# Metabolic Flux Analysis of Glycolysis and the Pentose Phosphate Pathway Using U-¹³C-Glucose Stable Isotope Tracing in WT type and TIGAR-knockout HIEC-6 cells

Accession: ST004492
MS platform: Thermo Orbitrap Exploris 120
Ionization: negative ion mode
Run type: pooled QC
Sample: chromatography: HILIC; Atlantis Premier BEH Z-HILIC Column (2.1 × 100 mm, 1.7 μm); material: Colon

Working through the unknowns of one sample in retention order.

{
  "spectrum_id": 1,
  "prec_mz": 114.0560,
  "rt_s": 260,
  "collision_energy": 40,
  "data": {"59.014": [46, "C2H3O2-"],"65.148": 8,"75.468": 7,"114.056": [100, "C5H8NO2- precursor"]}
}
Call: Ion formula probably C5H8NO2-. This scan alone may not settle the call. Estimated probability 0.90.

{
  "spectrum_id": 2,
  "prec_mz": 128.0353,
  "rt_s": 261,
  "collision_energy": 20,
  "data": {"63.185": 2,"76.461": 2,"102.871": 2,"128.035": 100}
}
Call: Composition C5H6NO3-; not identified further. This scan alone may not settle the call.

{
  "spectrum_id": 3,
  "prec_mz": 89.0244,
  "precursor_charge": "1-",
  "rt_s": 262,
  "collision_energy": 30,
  "data": {"59.014": [6, "C2H3O2-"],"71.014": [3, "C3H3O2-"],"89.024": [100, "C3H5O3- precursor"]}
}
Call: Tentatively Glyceraldehyde, O=CC(O)CO or a related isomer (C3H6O3, [M-H]-). Estimated probability 0.53.
Chance of each structure for C3H6O3 [M-H]-: Lactic acid, CC(O)C(=O)O, p=0.30; Glyceraldehyde, O=CC(O)CO, p=0.23; not listed, p=0.47

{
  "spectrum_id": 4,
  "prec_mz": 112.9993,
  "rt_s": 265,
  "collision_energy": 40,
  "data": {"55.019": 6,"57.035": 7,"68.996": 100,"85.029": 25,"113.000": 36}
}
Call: Ion formula probably C3HN2O3-. Much of the strong signal is not assigned to this ion. The spectrum may be mixed.

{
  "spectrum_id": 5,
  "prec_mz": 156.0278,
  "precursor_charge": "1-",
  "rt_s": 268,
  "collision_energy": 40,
  "data": {"59.014": [12, "C2H3O2-"],"74.025": [100, "C2H4NO2-"]}
}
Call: [M-H+HCOONa]- of C3H7NO2; best candidate, uncertain: beta-Alanine, NCCC(=O)O. This ion alone may not settle the call. Estimated probability 0.60.

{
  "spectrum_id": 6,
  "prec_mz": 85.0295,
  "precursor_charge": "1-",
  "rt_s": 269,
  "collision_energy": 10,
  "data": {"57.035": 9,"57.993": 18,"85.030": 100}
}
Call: C4H5O2-; most likely C4H6O2 as [M-H]-. No structure assigned. The spectrum may be mixed.

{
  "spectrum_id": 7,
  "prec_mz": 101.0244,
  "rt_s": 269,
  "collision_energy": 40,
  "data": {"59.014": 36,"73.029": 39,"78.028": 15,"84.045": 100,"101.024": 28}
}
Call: Composition C4H5O3-; not identified further. The spectrum may be mixed.

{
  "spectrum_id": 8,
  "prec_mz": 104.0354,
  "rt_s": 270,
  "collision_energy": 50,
  "data": {"66.132": 82,"74.025": [100, "C2H4NO2- glycinate"]}
}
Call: Likely SERINE, NC(CO)C(=O)O (C3H7NO3, [M-H]-). Class: Carboxylic acids and derivatives. This scan alone may not settle the call. Estimated probability 0.85.
Chance of each structure for C3H7NO3 [M-H]-: SERINE, NC(CO)C(=O)O, p=0.85; not listed, p=0.15

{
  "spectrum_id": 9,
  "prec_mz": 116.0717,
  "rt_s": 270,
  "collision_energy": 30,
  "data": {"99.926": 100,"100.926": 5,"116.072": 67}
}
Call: Ion formula probably C5H10NO2-. The spectrum may be mixed.

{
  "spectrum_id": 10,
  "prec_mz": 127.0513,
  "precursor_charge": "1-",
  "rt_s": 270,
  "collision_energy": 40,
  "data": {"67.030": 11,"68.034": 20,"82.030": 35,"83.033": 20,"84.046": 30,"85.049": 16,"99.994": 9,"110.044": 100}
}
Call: Ion formula probably C5H7N2O2-. Much of the strong signal is not assigned to this ion.

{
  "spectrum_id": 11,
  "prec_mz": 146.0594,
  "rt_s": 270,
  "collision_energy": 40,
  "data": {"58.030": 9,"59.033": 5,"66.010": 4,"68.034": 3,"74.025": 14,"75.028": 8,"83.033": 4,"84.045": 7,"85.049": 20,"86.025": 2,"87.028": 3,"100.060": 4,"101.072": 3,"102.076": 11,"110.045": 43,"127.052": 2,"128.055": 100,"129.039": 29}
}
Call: By mass alone: 84.045 C4H6NO-, 58.030 C2H4NO-. The spectrum may be mixed.

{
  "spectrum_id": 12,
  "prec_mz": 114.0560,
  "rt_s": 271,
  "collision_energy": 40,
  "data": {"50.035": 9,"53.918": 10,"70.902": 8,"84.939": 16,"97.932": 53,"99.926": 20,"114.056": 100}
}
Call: Composition C5H8NO2-; not identified further. The spectrum may be mixed.

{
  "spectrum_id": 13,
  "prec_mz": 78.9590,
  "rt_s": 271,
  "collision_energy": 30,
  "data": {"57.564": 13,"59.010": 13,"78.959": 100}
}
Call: Ion formula probably O3P-. Possibly formed in the source. The spectrum may be mixed.

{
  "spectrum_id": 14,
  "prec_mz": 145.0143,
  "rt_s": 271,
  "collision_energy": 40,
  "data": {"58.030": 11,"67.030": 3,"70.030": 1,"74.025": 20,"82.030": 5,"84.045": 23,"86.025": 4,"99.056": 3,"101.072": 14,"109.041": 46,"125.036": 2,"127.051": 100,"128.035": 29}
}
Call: Unknown.

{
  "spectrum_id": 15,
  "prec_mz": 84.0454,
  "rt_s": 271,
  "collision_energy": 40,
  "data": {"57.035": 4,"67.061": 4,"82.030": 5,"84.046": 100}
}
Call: C4H6NO-; most likely C4H7NO as [M-H]-. No structure assigned.

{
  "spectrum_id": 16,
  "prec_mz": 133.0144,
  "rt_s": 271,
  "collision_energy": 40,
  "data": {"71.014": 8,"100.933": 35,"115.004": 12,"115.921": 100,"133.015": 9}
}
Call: C4H5O5-; most likely C4H6O5 as [M-H]-. No structure assigned. Much of the strong signal is not assigned to this ion.

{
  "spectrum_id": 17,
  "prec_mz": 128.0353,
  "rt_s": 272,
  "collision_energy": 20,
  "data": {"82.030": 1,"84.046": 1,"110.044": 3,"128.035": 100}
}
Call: Composition C5H6NO3-; not identified further.

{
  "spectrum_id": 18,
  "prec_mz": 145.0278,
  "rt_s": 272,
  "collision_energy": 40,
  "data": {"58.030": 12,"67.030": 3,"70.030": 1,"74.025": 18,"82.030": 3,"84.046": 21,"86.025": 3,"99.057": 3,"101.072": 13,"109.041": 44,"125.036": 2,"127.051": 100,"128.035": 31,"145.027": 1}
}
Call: Not annotated. The spectrum may be mixed.

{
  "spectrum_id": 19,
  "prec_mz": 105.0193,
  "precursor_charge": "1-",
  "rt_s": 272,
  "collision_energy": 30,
  "data": {"57.277": 6,"59.014": [17, "C2H3O2-"],"64.419": 7,"75.009": [31, "C2H3O3-"],"105.019": [100, "C3H5O4- precursor"]}
}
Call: Composition C3H5O4-; not identified further. Estimated probability 0.99.

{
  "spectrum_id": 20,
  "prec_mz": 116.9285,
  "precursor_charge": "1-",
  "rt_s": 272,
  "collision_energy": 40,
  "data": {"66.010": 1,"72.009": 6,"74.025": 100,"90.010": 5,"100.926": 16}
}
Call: Likely inorganic or metal-containing ion. This scan alone may not settle the call. Estimated probability 0.77.

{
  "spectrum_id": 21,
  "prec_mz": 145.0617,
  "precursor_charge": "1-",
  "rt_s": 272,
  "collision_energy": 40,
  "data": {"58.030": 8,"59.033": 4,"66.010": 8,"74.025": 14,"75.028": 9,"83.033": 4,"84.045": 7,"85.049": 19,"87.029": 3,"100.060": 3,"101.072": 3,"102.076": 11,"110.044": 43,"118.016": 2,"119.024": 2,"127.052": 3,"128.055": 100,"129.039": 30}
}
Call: C5H9N2O3-; most likely C5H10N2O3 as [M-H]-. No structure assigned. Much of the strong signal is not assigned to this ion.

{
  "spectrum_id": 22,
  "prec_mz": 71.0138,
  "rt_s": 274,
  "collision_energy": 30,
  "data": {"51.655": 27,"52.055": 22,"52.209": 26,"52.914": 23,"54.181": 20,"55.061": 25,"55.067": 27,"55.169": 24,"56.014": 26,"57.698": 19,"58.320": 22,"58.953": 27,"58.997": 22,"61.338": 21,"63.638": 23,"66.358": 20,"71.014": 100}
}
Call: Ion formula probably C3H3O2-. Much of the strong signal is not assigned to this ion.

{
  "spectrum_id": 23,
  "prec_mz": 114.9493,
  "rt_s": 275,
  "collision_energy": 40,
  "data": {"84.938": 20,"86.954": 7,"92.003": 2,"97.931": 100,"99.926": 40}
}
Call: Likely inorganic or metal-containing ion. Estimated probability 0.80. The spectrum may be mixed.

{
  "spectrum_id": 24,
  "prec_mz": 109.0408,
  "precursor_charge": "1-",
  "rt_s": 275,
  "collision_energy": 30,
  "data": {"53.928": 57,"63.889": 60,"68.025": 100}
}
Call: Composition C5H5N2O-; not identified further. This ion alone may not settle the call. Much of the strong signal is not assigned to this ion.

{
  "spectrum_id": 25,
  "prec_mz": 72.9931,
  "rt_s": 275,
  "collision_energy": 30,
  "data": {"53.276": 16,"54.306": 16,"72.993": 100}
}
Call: Composition C2HO3-; not identified further. This ion alone may not settle the call. The spectrum may be mixed.
